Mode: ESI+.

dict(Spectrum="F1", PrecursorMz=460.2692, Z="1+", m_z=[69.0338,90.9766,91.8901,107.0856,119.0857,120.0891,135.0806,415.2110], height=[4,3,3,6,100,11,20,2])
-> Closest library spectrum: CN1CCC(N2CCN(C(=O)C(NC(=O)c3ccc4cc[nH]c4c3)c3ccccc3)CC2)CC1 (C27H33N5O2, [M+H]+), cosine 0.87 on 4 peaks; too weak to name it. Ranked ion formulas (unconfirmed): C26H38NO6+ 0.48. tR 4.8 min.

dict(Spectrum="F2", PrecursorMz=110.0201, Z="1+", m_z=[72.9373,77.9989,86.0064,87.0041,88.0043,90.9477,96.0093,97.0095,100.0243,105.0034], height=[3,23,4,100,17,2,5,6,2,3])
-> Reads as magnesium adduct ion (MgC2H4N3O+). Confidence 0.91. tR 4.8 min.

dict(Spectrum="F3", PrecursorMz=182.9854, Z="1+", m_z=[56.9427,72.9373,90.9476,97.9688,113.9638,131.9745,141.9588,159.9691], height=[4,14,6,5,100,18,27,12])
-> Likely inorganic or metal-containing ion. Confidence 0.80. tR 4.8 min.

dict(Spectrum="F4", PrecursorMz=239.1491, Z="1+", m_z=[73.0287,73.0400,84.9598,89.0598,90.9767,107.0855,123.0804,133.0862,146.0604,147.0681,195.1233,211.1235,216.9511,234.9614], height=[28,13,17,100,53,14,25,53,48,38,18,12,16,13], ion=["C3H5O2+ loss of C7H18O4","","","C4H9O2+ loss of C6H14O4","","C8H11+ loss of C2H12O6","C8H11O+ loss of C2H12O5","C6H13O3+ loss of C4H10O3","","","C8H19O5+ loss of C2H4O","","",""])
-> [M+H]+ of C10H22O6; best candidate, uncertain: pentaethylene glycol, OCCOCCOCCOCCOCCO. Confidence 0.56. tR 4.7 min.
Ranked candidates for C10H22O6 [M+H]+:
  pentaethylene glycol, OCCOCCOCCOCCOCCO, p=56%
  other, p=44%

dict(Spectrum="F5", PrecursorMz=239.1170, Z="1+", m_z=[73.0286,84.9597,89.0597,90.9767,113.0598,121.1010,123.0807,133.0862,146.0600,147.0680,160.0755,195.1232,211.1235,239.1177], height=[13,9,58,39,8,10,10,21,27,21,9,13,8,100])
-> Tentative composition C15H15N2O+. This spectrum alone may not be enough to confirm it. tR 4.7 min.

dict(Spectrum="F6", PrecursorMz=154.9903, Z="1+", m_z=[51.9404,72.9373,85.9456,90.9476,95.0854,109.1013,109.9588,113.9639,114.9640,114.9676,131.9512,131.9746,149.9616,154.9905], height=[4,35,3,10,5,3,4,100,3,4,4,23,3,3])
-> Likely inorganic or metal-containing ion. Confidence 0.80. tR 4.7 min.

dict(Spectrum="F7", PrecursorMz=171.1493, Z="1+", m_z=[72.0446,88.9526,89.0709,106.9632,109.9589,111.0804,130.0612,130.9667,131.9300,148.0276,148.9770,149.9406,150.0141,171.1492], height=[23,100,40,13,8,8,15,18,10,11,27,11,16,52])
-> Tentative composition C9H19N2O+. Some main peaks are unassigned, so the spectrum may be mixed. tR 4.9 min.

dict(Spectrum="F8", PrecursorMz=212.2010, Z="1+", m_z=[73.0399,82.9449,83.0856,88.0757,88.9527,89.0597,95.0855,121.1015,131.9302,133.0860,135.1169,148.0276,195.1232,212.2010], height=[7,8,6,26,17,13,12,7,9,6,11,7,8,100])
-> The ion is C13H26NO+. A better scan would help confirm this. tR 4.7 min.

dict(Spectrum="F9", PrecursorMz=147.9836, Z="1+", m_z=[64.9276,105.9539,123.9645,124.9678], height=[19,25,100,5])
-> Likely inorganic or metal-containing ion. Confidence 0.80. tR 4.9 min.

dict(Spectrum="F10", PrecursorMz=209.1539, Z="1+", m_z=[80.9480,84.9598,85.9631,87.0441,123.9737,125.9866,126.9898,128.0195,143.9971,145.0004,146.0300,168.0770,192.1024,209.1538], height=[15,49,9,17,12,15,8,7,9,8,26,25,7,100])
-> Tentative composition C13H21O2+. This spectrum alone may not be enough to confirm it. Some main peaks are unassigned, so the spectrum may be mixed. tR 4.7 min.

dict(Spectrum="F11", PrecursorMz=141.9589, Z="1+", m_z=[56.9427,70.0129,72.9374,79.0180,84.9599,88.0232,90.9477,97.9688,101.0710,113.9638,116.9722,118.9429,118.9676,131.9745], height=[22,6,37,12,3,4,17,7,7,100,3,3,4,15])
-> Likely inorganic or metal-containing ion. Confidence 0.80. tR 4.9 min.

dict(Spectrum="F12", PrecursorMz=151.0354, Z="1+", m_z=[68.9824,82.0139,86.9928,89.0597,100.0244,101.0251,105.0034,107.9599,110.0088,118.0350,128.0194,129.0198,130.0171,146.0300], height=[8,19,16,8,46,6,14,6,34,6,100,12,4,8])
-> Reads as magnesium adduct ion (MgC5H7N2O2+). Confidence 0.79. tR 4.7 min.

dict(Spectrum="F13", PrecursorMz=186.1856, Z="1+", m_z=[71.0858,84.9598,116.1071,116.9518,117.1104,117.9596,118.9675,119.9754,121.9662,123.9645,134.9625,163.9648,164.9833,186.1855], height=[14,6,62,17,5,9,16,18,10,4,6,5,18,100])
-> Likely inorganic or metal-containing ion. Confidence 0.80. tR 4.8 min.

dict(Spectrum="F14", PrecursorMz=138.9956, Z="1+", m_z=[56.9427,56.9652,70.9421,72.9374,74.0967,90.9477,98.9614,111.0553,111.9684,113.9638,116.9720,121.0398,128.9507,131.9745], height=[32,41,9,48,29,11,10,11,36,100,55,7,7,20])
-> Likely inorganic or metal-containing ion. Confidence 0.80. tR 4.8 min.

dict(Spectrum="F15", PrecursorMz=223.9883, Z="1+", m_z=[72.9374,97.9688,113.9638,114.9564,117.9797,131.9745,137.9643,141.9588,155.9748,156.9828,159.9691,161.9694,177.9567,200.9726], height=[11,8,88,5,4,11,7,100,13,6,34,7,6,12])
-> Likely inorganic or metal-containing ion. Confidence 0.80. tR 4.9 min.

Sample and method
Source: Homo sapiens
Instrument: Q Exactive
Preparation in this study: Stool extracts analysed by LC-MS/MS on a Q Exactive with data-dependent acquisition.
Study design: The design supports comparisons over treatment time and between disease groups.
Material: feces
Time: week 6
Clinical group: inflammatory bowel disease
Dataset: Untargeted Metabolomics Samples UCSD
